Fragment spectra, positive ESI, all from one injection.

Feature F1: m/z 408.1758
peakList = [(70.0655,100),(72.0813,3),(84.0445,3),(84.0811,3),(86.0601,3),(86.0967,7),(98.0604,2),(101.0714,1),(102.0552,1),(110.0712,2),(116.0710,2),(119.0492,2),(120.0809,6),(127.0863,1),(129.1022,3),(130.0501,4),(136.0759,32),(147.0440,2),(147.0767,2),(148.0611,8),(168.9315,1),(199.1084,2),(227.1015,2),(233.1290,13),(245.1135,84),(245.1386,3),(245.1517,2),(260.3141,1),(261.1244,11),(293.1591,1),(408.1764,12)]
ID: Likely Tyr-Pro-Glu, NC(Cc1ccc(O)cc1)C(=O)N1CCCC1C(=O)NC(CCC(=O)O)C(=O)O or a close isomer (C19H25N3O7, [M+H]+). Likely class: Polypeptides. RT = 1.9 min.
Possible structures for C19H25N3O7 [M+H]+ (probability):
- 77% Tyr-Pro-Glu, NC(Cc1ccc(O)cc1)C(=O)N1CCCC1C(=O)NC(CCC(=O)O)C(=O)O
- 23% not listed
Fragment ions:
- 70.0655 C4H8N+
- 86.0967 C5H12N+
- 120.0809 C8H10N+
- 136.0759 C8H10NO+
- 148.0611 C5H10NO4+
- 233.1290 C13H17N2O2+
- 245.1135 C10H17N2O5+
- 261.1244 C14H17N2O3+
- 408.1764 C19H26N3O7+ precursor

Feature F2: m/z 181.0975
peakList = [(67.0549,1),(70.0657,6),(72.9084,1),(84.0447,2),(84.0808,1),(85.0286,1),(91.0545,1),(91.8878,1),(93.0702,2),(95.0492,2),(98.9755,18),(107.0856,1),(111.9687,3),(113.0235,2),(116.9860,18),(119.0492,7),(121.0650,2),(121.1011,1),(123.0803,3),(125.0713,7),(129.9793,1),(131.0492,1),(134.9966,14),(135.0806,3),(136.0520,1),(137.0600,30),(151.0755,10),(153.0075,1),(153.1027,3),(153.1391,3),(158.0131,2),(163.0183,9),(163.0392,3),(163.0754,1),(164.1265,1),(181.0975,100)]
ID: Ion formula C9H13N2O2+; adduct and structure open. This scan alone may not settle the call. RT = 1.9 min

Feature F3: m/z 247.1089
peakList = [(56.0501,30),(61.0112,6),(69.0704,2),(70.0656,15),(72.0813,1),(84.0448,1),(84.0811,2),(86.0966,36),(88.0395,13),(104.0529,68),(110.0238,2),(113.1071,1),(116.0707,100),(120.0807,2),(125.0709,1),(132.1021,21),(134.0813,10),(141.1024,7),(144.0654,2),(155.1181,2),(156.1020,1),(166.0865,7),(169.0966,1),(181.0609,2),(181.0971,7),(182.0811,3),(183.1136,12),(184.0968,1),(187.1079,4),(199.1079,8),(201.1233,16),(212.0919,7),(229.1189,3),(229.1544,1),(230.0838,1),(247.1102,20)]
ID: Fragments with one fitting formula: 141.1024 C7H13N2O+, 88.0395 C3H6NO2+, 70.0656 C4H8N+, 56.0501 C3H6N+. Possible markers: 70.0656 (proline immonium). RT = 1.9 min

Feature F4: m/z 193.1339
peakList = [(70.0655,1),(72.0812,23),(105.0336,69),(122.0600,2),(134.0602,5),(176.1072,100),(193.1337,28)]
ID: Tentatively Aminobutyl benzamide, NCCCCNC(=O)c1ccccc1 (C11H16N2O, [M+H]+). RT = 1.9 min.
Possible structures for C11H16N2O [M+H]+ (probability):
- 68% Aminobutyl benzamide, NCCCCNC(=O)c1ccccc1
- 32% not listed
Fragment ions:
- 72.0812 C4H10N+
- 105.0336 C7H5O+
- 134.0602 C8H8NO+
- 176.1072 C11H14NO+
- 193.1337 C11H17N2O+ precursor

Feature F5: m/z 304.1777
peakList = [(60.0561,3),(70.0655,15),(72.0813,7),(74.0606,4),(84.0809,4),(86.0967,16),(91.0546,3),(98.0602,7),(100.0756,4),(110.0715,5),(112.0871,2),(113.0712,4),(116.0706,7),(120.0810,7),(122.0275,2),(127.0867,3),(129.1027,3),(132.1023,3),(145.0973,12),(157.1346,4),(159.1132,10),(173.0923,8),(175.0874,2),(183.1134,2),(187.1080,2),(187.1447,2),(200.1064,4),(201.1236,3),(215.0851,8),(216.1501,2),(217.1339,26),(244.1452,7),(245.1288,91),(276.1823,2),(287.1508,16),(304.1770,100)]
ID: Best ion formula, uncertain: C15H22N5O2+. RT = 1.9 min.
Possible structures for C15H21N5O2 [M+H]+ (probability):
- 17% N=C(N)NCCCC1NC(=O)C(Cc2ccccc2)NC1=O
- 83% not listed
Fragment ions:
- 70.0655 C4H8N+
- 72.0813 C4H10N+
- 74.0606 C3H8NO+
- 84.0809 C5H10N+
- 86.0967 C5H12N+
- 98.0602 C5H8NO+
- 100.0756 C5H10NO+
- 110.0715 C5H8N3+
- 113.0712 C5H9N2O+
- 116.0706 C5H10NO2+
- 120.0810 C8H10N+
- 145.0973 C6H13N2O2+
- 157.1346 C8H17N2O+
- 159.1132 C7H15N2O2+
- 200.1064 C13H14NO+
- 217.1339 C13H17N2O+
- 244.1452 C14H18N3O+
- 245.1288 C14H17N2O2+
- 287.1508 C15H19N4O2+
- 304.1770 C15H22N5O2+ precursor

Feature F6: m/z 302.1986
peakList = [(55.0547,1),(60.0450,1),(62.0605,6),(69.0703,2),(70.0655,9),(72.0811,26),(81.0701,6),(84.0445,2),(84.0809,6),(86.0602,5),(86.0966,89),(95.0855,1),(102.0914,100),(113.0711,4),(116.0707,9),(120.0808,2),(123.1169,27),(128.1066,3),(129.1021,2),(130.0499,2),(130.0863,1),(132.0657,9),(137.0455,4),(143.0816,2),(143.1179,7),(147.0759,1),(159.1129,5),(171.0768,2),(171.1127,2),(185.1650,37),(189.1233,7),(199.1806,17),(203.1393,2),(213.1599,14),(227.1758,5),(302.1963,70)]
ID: Fragments with one fitting formula: 143.1179 C7H15N2O+, 123.1169 C9H15+, 102.0914 C5H12NO+, 86.0966 C5H12N+, 86.0602 C4H8NO+, 84.0809 C5H10N+, 81.0701 C6H9+, 72.0811 C4H10N+, 70.0655 C4H8N+, 62.0605 C2H8NO+. Possible markers: 86.0966 (leucine or isoleucine immonium). RT = 1.8 min

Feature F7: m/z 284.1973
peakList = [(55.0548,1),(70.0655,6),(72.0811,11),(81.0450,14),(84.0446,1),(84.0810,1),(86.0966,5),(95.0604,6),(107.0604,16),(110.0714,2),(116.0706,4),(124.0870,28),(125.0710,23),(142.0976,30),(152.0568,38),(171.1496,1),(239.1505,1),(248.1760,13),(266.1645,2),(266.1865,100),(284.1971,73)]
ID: C14H26N3O3+; most likely C14H25N3O3 as [M+H]+. No structure assigned. This scan alone may not settle the call. RT = 1.8 min.
Fragment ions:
- 70.0655 C4H8N+
- 72.0811 C4H10N+
- 81.0450 C4H5N2+
- 86.0966 C5H12N+
- 95.0604 C5H7N2+
- 107.0604 C6H7N2+
- 116.0706 C5H10NO2+
- 124.0870 C6H10N3+
- 125.0710 C6H9N2O+
- 142.0976 C6H12N3O+
- 248.1760 C14H22N3O+
- 266.1865 C14H24N3O2+
- 284.1971 C14H26N3O3+ precursor

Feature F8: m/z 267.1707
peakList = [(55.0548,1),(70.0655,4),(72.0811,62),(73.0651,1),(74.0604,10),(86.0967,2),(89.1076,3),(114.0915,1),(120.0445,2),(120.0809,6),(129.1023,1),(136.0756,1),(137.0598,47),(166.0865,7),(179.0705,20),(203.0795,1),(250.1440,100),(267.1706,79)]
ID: Likely COc1cc(CCC(=O)NCCCCN)ccc1O (C14H22N2O3, [M+H]+). RT = 1.9 min.
Possible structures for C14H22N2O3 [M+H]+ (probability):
- 76% COc1cc(CCC(=O)NCCCCN)ccc1O
- 24% not listed
Fragment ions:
- 72.0811 C4H10N+ (*CCCCN)
- 74.0604 C3H8NO+
- 120.0809 C8H10N+
- 137.0598 C8H9O2+ (*Cc1ccc(O)c(OC)c1)
- 166.0865 C9H12NO2+
- 179.0705 C10H11O3+ (*C(=O)CCc1ccc(O)c(OC)c1)
- 250.1440 C14H20NO3+
- 267.1706 C14H23N2O3+ precursor

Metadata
Source: Bacteroides thetaiotaomicron
Instrument: Q Exactive
Medium: PSB
Treatment: Tomato extract
Strain: VPI-5482
Method: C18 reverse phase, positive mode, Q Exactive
Extract: C18 SPE, methanol-water (1:1)
Time: 0 h
Project: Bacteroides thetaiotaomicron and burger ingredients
